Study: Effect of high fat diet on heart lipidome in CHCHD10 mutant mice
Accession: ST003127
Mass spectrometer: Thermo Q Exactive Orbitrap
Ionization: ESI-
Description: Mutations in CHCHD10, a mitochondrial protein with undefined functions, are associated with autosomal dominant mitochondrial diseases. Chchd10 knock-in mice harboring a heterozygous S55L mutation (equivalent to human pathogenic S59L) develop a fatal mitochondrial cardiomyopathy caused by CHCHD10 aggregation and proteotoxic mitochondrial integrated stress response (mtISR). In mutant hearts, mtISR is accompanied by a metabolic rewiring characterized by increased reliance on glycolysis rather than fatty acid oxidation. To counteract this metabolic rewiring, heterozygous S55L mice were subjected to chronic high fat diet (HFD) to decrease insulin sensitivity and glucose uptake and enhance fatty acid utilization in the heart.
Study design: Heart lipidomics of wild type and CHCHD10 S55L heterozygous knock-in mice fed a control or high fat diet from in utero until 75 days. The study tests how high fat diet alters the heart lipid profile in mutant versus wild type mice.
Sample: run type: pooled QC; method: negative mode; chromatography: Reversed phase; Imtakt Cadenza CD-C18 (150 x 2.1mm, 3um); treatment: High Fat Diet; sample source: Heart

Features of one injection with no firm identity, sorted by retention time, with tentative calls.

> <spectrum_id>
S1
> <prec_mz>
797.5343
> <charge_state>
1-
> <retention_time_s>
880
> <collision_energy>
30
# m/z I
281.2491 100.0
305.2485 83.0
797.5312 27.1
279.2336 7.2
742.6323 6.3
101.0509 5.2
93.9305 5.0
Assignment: C44H78O10P-; most likely C44H79O10P as [M-H]-. No structure assigned. Class: Glycerophospholipids. Estimated probability 0.71.

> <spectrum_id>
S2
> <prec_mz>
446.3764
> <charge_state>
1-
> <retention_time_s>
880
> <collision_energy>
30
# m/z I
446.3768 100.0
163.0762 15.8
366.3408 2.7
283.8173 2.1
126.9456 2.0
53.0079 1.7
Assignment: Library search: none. Formula candidates: C25H53NO3P- 0.09.

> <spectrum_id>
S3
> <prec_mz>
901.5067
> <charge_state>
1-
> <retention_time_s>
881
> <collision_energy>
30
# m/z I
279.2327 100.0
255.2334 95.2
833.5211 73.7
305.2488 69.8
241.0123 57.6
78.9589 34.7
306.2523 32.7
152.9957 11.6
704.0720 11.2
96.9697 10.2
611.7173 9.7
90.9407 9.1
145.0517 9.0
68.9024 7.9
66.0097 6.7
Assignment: A weak lead: PI 34:2, C43H79O13P, [M-H+HCOONa]-. This ion alone may not settle the call. Estimated probability 0.69.
